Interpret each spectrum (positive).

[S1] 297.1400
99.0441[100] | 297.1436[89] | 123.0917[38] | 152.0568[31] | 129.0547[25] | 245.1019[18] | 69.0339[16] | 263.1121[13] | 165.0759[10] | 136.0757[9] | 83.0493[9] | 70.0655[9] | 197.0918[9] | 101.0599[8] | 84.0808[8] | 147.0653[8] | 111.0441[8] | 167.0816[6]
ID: Small ions: 84.0808 C5H10N+, 70.0655 C4H8N+, 69.0339 C4H5O+. Formula: undetermined. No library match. Retention time: 30 s.

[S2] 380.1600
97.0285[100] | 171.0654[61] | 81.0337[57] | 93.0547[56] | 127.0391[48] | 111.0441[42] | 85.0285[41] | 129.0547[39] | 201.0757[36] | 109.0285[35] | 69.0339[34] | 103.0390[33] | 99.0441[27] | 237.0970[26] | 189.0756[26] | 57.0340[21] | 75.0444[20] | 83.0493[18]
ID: Small ions: 103.0390 C4H7O3+, 93.0547 C3H9O3+, 85.0285 C4H5O2+, 75.0444 C3H7O2+, 69.0339 C4H5O+, 57.0340 C3H5O+. Formula: undetermined. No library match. Retention time: 32 s.

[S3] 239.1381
239.1388[100] [precursor] | 123.0917[48] [C7H11N2+] | 136.0758[26] [C8H10NO+] | 182.0813[16] [C9H12NO3+ (C3H7N lost)] | 179.1544[14] | 165.0547[12] [C9H9O3+ (C3H10N2 lost)] | 193.0974[10] [C10H13N2O2+ (C2H6O lost)] | 72.0811[6] [C4H10N+] | 110.0714[4] | 84.0810[4] [C5H10N+] | 101.0597[4] [C5H9O2+] | 135.0918[4] [C8H11N2+] | 124.0952[4] | 192.0891[4] | 70.0655[3] [C4H8N+] | 224.0905[3] | 139.0865[3] [C7H11N2O+] | 221.1764[3]
ID: [M+H]+ of C12H18N2O3; a weak lead is NCCCNC(Cc1ccc(O)cc1)C(=O)O or something close to it. Confidence 0.50. Retention time: 29 s.
Candidates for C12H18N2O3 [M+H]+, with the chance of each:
  NCCCNC(Cc1ccc(O)cc1)C(=O)O (38%)
  not listed (62%)

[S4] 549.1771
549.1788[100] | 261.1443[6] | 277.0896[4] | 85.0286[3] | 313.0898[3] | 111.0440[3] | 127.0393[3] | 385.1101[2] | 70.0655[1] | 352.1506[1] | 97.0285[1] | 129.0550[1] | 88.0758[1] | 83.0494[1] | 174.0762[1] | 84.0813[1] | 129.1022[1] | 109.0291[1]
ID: Small ions: 129.0550 C6H9O3+, 127.0393 C6H7O3+, 109.0291 C6H5O2+, 88.0758 C4H10NO+, 85.0286 C4H5O2+, 84.0813 C5H10N+, 70.0655 C4H8N+. Possible markers: 84.0813 (lysine or pipecolate immonium), 70.0655 (proline immonium). Formula: undetermined. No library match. Retention time: 30 s.

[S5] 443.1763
99.0441[100] [C5H7O2+] | 69.0339[16] [C4H5O+] | 129.0546[13] [C6H9O3+] | 245.1017[11] [C11H17O6+] | 183.0864[10] [C6H15O6+] | 165.0758[8] [C6H13O5+] | 117.0547[7] [C5H9O3+] | 147.0652[7] [C6H11O4+] | 111.0441[7] [C6H7O2+] | 127.0390[7] [C6H7O3+] | 85.0286[7] [C4H5O2+] | 263.1124[6] | 100.0475[5] | 83.0493[5] [C5H7O+] | 71.0495[5] [C4H7O+] | 261.0965[4] [C11H17O7+] | 81.0337[4] | 243.0868[4]
ID: Ion C18H27N4O9+, likely [M+H]+ of C18H26N4O9; structure open. This scan alone may not settle the call. Confidence 0.82. Retention time: 30 s.
Candidates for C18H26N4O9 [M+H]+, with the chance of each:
  NC(CO)C(=O)NC(CO)C(=O)NC(CO)C(=O)NC(Cc1ccc(O)cc1)C(=O)O (in silico) (17%)
  not listed (83%)

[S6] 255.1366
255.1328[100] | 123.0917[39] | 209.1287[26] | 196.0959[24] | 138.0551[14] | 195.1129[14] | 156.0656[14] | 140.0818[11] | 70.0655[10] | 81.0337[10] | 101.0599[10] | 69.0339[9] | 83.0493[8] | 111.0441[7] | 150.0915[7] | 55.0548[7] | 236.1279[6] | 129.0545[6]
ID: Small ions: 123.0917 C7H11N2+, 70.0655 C4H8N+, 69.0339 C4H5O+, 55.0548 C4H7+. Possible markers: 70.0655 (proline immonium). Formula: undetermined. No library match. Retention time: 35 s.

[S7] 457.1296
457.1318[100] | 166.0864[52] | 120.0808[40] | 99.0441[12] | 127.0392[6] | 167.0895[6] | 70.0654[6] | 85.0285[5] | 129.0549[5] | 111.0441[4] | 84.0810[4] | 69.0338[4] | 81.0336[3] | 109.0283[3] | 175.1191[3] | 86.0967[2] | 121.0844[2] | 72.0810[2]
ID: Small ions: 120.0808 C8H10N+, 85.0285 C4H5O2+, 84.0810 C5H10N+, 70.0654 C4H8N+, 69.0338 C4H5O+. Possible markers: 120.0808 (phenylalanine immonium). Formula: undetermined. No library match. Retention time: 33 s.

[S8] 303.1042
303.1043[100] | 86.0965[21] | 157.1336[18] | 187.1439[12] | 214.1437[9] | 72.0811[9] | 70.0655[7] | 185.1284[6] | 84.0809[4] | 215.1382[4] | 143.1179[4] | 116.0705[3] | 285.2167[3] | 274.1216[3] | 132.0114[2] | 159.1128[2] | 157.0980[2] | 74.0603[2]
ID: Small ions: 86.0965 C5H12N+, 84.0809 C5H10N+, 74.0603 C3H8NO+, 72.0811 C4H10N+, 70.0655 C4H8N+. Possible markers: 86.0965 (leucine or isoleucine immonium), 84.0809 (lysine or pipecolate immonium), 70.0655 (proline immonium). Formula: undetermined. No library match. Retention time: 33 s.

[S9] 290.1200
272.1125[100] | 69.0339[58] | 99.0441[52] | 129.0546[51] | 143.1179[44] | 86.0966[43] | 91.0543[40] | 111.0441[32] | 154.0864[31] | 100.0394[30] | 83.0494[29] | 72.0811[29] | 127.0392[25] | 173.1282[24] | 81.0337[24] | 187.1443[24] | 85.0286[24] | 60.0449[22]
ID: Small ions: 100.0394 C4H6NO2+, 91.0543 C7H7+, 86.0966 C5H12N+, 85.0286 C4H5O2+, 72.0811 C4H10N+, 69.0339 C4H5O+, 60.0449 C2H6NO+. Possible markers: 91.0543 (benzyl or tropylium), 86.0966 (leucine or isoleucine immonium). Formula: undetermined. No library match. Retention time: 31 s.

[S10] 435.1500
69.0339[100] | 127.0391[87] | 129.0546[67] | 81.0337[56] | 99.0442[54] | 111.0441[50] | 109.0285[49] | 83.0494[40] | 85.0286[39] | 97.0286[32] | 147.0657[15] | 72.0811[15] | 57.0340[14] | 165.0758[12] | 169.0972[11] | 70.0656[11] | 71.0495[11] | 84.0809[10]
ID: Losses from the precursor: C12H20O10 to 111.0441. Small ions: 85.0286 C4H5O2+, 84.0809 C5H10N+, 72.0811 C4H10N+, 71.0495 C4H7O+, 70.0656 C4H8N+, 69.0339 C4H5O+, 57.0340 C3H5O+. Formula: undetermined. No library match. Retention time: 34 s.

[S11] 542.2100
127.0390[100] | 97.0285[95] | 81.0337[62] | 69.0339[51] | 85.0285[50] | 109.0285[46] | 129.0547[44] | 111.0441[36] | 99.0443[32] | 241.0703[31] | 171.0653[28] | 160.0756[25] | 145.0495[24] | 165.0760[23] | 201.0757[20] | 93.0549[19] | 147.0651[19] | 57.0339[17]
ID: Small ions: 93.0549 C3H9O3+, 85.0285 C4H5O2+, 69.0339 C4H5O+, 57.0339 C3H5O+. Formula: undetermined. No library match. Retention time: 31 s.

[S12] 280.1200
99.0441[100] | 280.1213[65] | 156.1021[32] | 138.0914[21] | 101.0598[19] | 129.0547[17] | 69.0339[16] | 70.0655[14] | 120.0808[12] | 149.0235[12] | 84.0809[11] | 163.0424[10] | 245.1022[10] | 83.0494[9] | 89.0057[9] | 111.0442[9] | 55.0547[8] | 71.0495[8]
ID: Candidate ion formulas, none certain: C11H22NO5S+, score 0.69. If right, neutral C11H21NO5S, [M+H]+. Under C11H22NO5S+: assigned ions: 163.0424 C6H11O3S+, 156.1021 C8H14NO2+, 149.0235 C8H5O3+, 138.0914 C8H12NO+, 129.0547 C6H9O3+, 120.0808 C8H10N+, 111.0442 C6H7O2+, 101.0598 C5H9O2+, 99.0441 C5H7O2+, 89.0057 C3H5OS+, 84.0809 C5H10N+, 83.0494 C5H7O+, 71.0495 C4H7O+, 70.0655 C4H8N+, 69.0339 C4H5O+, 55.0547 C4H7+. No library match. Retention time: 31 s.

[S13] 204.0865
130.0499[100] [C5H8NO3+ (C3H6O2 lost)] | 148.0604[35] [C5H10NO4+ (C3H4O lost)] | 86.0965[35] [C5H12N+] | 144.0656[35] [C6H10NO3+ (C2H4O2 lost)] | 84.0445[33] [C4H6NO+] | 102.0550[22] [C4H8NO2+] | 156.1020[11] | 158.1177[9] | 98.0601[9] [C5H8NO+] | 57.0340[8] [C3H5O+] | 138.0914[8] | 84.0809[7] [C5H10N+] | 186.0585[6] | 131.0536[6] | 101.0598[5] [C5H9O2+] | 158.0813[5] [C7H12NO3+ (CH2O2 lost)] | 116.0706[5] [C5H10NO2+ (C3H4O3 lost)] | 70.0655[5] [C4H8N+]
ID: [M+H]+ of C8H13NO5; a weak lead is 2-(propanoylamino)pentanedioic acid, CCC(=O)NC(CCC(=O)O)C(=O)O or something close to it. Confidence 0.57. Retention time: 29 s.
Candidates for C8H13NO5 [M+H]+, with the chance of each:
  2-(propanoylamino)pentanedioic acid, CCC(=O)NC(CCC(=O)O)C(=O)O (41%)
  not listed (59%)

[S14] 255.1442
123.0917[100] [C7H11N2+] | 196.0955[88] [C8H12N4O2+•] | 209.1285[87] | 236.1281[69] [C11H16N4O2+•] | 70.0655[53] [C4H8N+] | 81.0337[46] [C5H5O+] | 69.0338[45] [C4H5O+] | 140.0817[43] [C6H10N3O+] | 156.0655[42] [C7H10NO3+ (C4H9N3 lost)] | 138.0550[41] [C7H8NO2+] | 195.1130[39] [C10H15N2O2+ (CH4N2O lost)] | 238.1186[37] [C11H16N3O3+ (NH3 lost)] | 129.0547[35] [C6H9O3+] | 111.0441[35] [C6H7O2+] | 101.0598[35] [C5H9O2+] | 150.0916[34] [C9H12NO+] | 218.1181[32] | 83.0493[32] [C5H7O+]
ID: Composition C11H19N4O3+; not identified further. This scan alone may not settle the call. Confidence 0.91. Retention time: 33 s.

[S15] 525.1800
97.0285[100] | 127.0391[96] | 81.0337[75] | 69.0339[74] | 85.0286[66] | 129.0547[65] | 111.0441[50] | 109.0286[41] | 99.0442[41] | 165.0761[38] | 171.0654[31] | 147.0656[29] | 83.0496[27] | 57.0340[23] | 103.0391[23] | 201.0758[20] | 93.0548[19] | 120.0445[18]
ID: Losses from the precursor: C12H20O10 to 201.0758. Small ions: 103.0391 C4H7O3+, 93.0548 C3H9O3+, 85.0286 C4H5O2+, 83.0496 C5H7O+, 69.0339 C4H5O+, 57.0340 C3H5O+. Candidate ion formulas, none certain: C32H26N2NaO4+, score 0.22; C26H29N4O6S+, score 0.14. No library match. Retention time: 32 s.

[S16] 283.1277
283.1287[100] [precursor] | 74.0604[41] [C3H8NO+] | 182.0813[25] [C9H12NO3+] | 123.0917[19] [C7H11N2+] | 239.1395[19] [C12H19N2O3+ (CO2 lost)] | 136.0757[13] [C8H10NO+] | 237.1235[13] [C12H17N2O3+ (CH2O2 lost)] | 265.1175[11] [C13H17N2O4+ (H2O lost)] | 165.0547[10] [C9H9O3+] | 70.0655[9] [C4H8N+] | 99.0441[8] [C5H7O2+] | 167.0816[7] [C8H11N2O2+] | 84.0809[7] [C5H10N+] | 115.0391[7] [C5H7O3+] | 109.0761[7] [C6H9N2+] | 179.1179[6] [C10H15N2O+] | 101.0599[6] [C5H9O2+] | 100.0476[5]
ID: [M+H]+ of C13H18N2O5; probably Thr-Tyr, CC(O)C(N)C(=O)NC(Cc1ccc(O)cc1)C(=O)O or a near isomer. Confidence 0.72. Retention time: 28 s.
Candidates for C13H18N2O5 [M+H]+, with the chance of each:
  Thr-Tyr, CC(O)C(N)C(=O)NC(Cc1ccc(O)cc1)C(=O)O (72%)
  not listed (28%)

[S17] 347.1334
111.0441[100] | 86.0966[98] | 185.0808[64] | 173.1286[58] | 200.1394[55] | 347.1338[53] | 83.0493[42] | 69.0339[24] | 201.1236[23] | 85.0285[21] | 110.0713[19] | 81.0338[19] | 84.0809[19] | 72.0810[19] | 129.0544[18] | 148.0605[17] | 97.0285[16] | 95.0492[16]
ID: Losses from the precursor: C6H10O5 to 185.0808. Small ions: 86.0966 C5H12N+, 85.0285 C4H5O2+, 84.0809 C5H10N+, 81.0338 C5H5O+, 72.0810 C4H10N+, 69.0339 C4H5O+. Possible markers: 86.0966 (leucine or isoleucine immonium), 84.0809 (lysine or pipecolate immonium). Formula: undetermined. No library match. Retention time: 33 s.

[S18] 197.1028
197.1035[100] [precursor] | 94.0652[27] [C6H8N+] | 138.0550[23] [C7H8NO2+ (CH5N3 lost)] | 60.0561[18] | 137.0710[15] [C7H9N2O+ (CH4N2O lost)] | 120.0444[13] [C7H6NO+ (CH7N3O lost)] | 153.1136[12] [C7H13N4+ (CO2 lost)] | 136.0758[10] | 136.0870[10] [C7H10N3+ (CH3NO2 lost)] | 174.9851[6] | 137.0598[6] | 155.0814[5] [C7H11N2O2+ (CH2N2 lost)] | 111.0917[5] [C6H11N2+ (C2H2N2O2 lost)] | 84.0809[4] [C5H10N+] | 120.0809[4] | 165.0646[4] | 162.0661[4] [C8H8N3O+ (H2O + NH3 lost)] | 138.0914[4]
ID: Tentative composition C8H13N4O2+. Confidence 0.75. Retention time: 35 s.

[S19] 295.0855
295.0853[100] [precursor] | 123.0791[92] [C6H9N3+•] | 122.0713[30] [C6H8N3+] | 120.0808[22] [C8H10N+] | 137.0947[9] | 84.0809[8] [C5H10N+] | 70.0655[7] [C4H8N+] | 81.0450[7] [C4H5N2+] | 99.0441[6] [C5H7O2+] | 174.0761[6] | 100.0757[5] [C5H10NO+] | 86.0966[5] | 124.0831[5] | 137.0461[4] [C5H5N4O+] | 128.0708[4] [C6H10NO2+] | 148.0606[4] | 129.1022[3] | 192.0592[3]
ID: Tentative composition C12H15N4O3S+. Confidence 0.72. Retention time: 34 s.
Candidates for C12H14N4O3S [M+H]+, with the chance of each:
  Cc1ncc(Cn2c(C)c(CC(=O)O)sc2=O)c(N)n1 (in silico) (13%)
  not listed (87%)

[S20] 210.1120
210.1124[100] [precursor] | 110.0601[78] [C6H8NO+] | 182.0674[58] | 101.0598[36] [C5H9O2+] | 137.1074[28] | 146.0601[23] [C9H8NO+ (C2H8O2 lost)] | 55.0548[19] [C4H7+] | 192.0653[13] | 165.1390[11] | 152.0707[11] [C8H10NO2+ (C3H6O lost)] | 154.0725[10] | 83.0494[9] [C5H7O+] | 123.0916[9] | 72.0811[8] [C4H10N+] | 149.0599[8] [C9H9O2+ (C2H7NO lost)] | 120.0808[7] [C8H10N+ (C3H6O3 lost)] | 87.0441[7] [C4H7O2+] | 105.0336[7] [C7H5O+]
ID: Ion C11H16NO3+, likely [M+H]+ of C11H15NO3; structure open. Confidence 0.78. Retention time: 35 s.

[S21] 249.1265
72.0811[100] [C4H10N+] | 150.0583[25] [C5H12NO2S+ (C5H9NO lost)] | 184.0428[14] | 230.0483[12] | 249.1248[12] [precursor] | 84.0809[6] [C5H10N+] | 55.0548[6] [C4H7+] | 104.0530[6] [C4H10NS+] | 161.0962[5] | 73.0844[5] | 133.0320[4] [C5H9O2S+] | 86.0966[4] [C5H12N+] | 70.0655[4] | 222.0450[3] | 111.0443[3] | 155.1175[2] | 184.0971[2] | 116.0708[2]
ID: Ion C10H21N2O3S+, likely [M+H]+ of C10H20N2O3S; structure open. Likely class: Carboxylic acids and derivatives. Confidence 0.98. Retention time: 35 s.
Candidates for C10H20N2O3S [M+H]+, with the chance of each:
  CSCCC(NC(=O)C(N)C(C)C)C(=O)O (27%)
  not listed (73%)

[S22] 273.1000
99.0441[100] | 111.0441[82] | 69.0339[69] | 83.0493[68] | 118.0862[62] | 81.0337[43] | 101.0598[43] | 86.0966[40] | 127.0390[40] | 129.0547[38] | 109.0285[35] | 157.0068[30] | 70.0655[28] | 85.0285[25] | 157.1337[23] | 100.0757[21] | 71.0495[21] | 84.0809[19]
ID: Candidate ion formulas, none certain: C11H18N2O4P+, score 0.84. If right, neutral C11H17N2O4P, [M+H]+. Under C11H18N2O4P+: fragment formulas: 157.1337 C8H17N2O+, 100.0757 C5H10NO+, 86.0966 C5H12N+, 84.0809 C5H10N+, 83.0493 C5H7O+, 81.0337 C5H5O+, 71.0495 C4H7O+, 70.0655 C4H8N+, 69.0339 C4H5O+. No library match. Retention time: 32 s.

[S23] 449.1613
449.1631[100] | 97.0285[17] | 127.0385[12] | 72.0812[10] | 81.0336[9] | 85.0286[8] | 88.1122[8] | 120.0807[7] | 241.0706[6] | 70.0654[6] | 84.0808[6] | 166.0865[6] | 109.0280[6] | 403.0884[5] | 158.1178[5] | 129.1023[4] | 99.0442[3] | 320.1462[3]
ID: Small ions: 120.0807 C8H10N+, 88.1122 C5H14N+, 85.0286 C4H5O2+, 84.0808 C5H10N+, 72.0812 C4H10N+, 70.0654 C4H8N+. Possible markers: 120.0807 (phenylalanine immonium), 84.0808 (lysine or pipecolate immonium), 70.0654 (proline immonium). Formula: undetermined. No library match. Retention time: 31 s.

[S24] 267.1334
267.1336[100] [precursor] | 101.0598[50] [C5H9O2+] | 223.1443[46] [C12H19N2O2+ (CO2 lost)] | 167.0817[30] [C8H11N2O2+] | 120.0809[29] [C8H10N+] | 123.0917[28] [C7H11N2+] | 55.0548[27] [C4H7+] | 208.0606[19] [C10H10NO4+ (C3H9N lost)] | 87.0442[13] [C4H7O2+] | 83.0493[12] [C5H7O+] | 120.0445[10] [C7H6NO+] | 149.0714[10] [C8H9N2O+] | 121.0759[9] [C7H9N2+] | 224.1481[8] | 163.0869[7] [C9H11N2O+] | 181.0972[6] [C9H13N2O2+ (C4H6O2 lost)] | 146.0601[6] [C9H8NO+] | 164.0707[6] [C9H10NO2+]
ID: Tentative composition C13H19N2O4+. Another ion of the same compound would help confirm this. Confidence 0.84. Retention time: 29 s.

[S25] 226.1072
226.1074[100] [precursor] | 126.0550[50] [C6H8NO2+] | 101.0598[19] [C5H9O2+] | 55.0548[12] [C4H7+] | 209.0938[8] | 83.0494[7] [C5H7O+] | 84.0809[6] [C5H10N+] | 70.0655[6] [C4H8N+] | 141.1021[6] | 128.0707[5] [C6H10NO2+ (C5H6O2 lost)] | 116.0710[4] [C5H10NO2+] | 86.0965[4] [C5H12N+] | 209.1277[3] | 181.0978[3] | 127.0584[3] | 184.9688[3] | 72.0811[3] [C4H10N+] | 207.0768[3]
ID: Ion C11H16NO4+, likely [M+H]+ of C11H15NO4; structure open. Confidence 0.85. Retention time: 35 s.
Candidates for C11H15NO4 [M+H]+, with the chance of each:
  5-(3-hydroxy-2-methyl-4-oxo-1-pyridinyl)pentanoic acid, Cc1c(O)c(=O)ccn1CCCCC(=O)O (9%)
  Cc1cc(O)cc(=O)n1CCCCC(=O)O (in silico) (5%)
  not listed (86%)

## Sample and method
Species: Rattus norvegicus
Instrument: Q Exactive
Sample: material: feces
Title: ONR RatStudy
Keywords: Sleep Deprivation
MassIVE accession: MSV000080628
